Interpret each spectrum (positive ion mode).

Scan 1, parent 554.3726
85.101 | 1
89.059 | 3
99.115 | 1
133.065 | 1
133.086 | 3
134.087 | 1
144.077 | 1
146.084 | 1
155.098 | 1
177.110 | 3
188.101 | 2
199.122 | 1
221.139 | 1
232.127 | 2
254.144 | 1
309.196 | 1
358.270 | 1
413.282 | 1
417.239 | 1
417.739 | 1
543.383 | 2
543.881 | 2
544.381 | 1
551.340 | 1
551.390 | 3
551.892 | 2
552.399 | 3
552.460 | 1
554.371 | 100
By mass alone: 133.086 C6H13O3+, 89.059 C4H9O2+, 85.101 C6H13+. Often a marker: 133.086 (polyethylene glycol unit), 89.059 (polyethylene glycol unit); isomers are possible. Retention time: 8.1 min.

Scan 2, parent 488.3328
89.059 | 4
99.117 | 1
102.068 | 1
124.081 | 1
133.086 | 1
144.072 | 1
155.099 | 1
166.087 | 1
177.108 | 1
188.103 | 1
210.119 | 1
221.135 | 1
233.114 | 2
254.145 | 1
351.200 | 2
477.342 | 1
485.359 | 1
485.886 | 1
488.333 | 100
By mass alone: 133.086 C6H13O3+, 99.117 C7H15+, 89.059 C4H9O2+. Often a marker: 133.086 (polyethylene glycol unit), 89.059 (polyethylene glycol unit); isomers are possible. Retention time: 8.1 min.

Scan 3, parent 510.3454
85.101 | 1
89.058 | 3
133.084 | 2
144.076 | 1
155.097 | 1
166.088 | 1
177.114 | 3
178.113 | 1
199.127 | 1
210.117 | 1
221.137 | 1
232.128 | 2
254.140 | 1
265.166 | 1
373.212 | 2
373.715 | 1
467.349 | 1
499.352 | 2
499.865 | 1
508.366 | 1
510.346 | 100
Ion formula probably C25H54NO5P2+. A better scan would help confirm this. Retention time: 8.1 min.

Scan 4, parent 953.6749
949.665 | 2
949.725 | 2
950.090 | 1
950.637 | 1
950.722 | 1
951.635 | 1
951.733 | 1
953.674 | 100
Ion formula probably C48H98NaO16+. Another ion of the same compound would help confirm this. Retention time: 8.1 min.

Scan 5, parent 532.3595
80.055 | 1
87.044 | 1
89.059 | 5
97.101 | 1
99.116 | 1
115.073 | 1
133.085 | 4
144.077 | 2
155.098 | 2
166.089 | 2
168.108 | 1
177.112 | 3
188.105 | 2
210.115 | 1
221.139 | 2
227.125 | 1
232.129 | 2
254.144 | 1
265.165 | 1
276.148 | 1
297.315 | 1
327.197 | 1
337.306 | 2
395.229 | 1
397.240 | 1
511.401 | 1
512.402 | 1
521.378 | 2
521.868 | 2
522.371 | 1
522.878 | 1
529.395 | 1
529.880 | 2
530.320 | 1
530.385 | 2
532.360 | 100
By mass alone: 99.116 C7H15+, 97.101 C7H13+, 89.059 C4H9O2+, 87.044 C4H7O2+. Often a marker: 89.059 (polyethylene glycol unit); isomers are possible. Retention time: 8.1 min.

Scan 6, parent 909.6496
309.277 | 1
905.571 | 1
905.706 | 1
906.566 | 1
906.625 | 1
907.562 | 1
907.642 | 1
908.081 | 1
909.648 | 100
Ion formula probably C46H94NaO15+. Another ion of the same compound would help confirm this. Retention time: 8.1 min.

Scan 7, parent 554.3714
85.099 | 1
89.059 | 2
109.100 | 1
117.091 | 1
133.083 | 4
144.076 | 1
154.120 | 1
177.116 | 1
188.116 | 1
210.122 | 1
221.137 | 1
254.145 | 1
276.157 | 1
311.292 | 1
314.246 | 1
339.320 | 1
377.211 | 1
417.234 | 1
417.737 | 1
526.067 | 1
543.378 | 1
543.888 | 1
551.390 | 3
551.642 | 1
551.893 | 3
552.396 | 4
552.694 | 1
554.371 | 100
By mass alone: 117.091 C6H13O2+, 109.100 C8H13+, 89.059 C4H9O2+. Often a marker: 89.059 (polyethylene glycol unit); isomers are possible. Retention time: 8.1 min.

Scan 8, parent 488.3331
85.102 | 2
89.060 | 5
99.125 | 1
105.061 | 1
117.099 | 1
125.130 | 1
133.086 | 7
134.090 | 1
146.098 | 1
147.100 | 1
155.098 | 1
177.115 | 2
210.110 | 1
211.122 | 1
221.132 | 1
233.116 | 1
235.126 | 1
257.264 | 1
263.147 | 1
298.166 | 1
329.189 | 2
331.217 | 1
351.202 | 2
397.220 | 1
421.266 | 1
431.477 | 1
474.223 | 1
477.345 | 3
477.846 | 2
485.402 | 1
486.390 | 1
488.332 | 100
By mass alone: 133.086 C6H13O3+, 85.102 C6H13+. Often a marker: 133.086 (polyethylene glycol unit); isomers are possible. Retention time: 8.1 min.
